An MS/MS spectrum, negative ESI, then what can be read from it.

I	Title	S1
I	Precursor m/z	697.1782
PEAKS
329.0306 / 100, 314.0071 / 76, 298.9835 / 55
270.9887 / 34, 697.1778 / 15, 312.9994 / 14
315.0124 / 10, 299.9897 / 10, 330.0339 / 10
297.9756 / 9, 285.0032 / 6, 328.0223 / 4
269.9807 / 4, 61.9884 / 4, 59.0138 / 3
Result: Best ion formula, uncertain: C34H33O16-. Estimated probability 0.84. Collision energy 27.5.
Peaks:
  329.0306: C16H9O8-
  697.1778: C34H33O16- (precursor)

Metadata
Source given for the study: Callistemon rigidus
Mass spectrometer: Q Exactive
Dataset: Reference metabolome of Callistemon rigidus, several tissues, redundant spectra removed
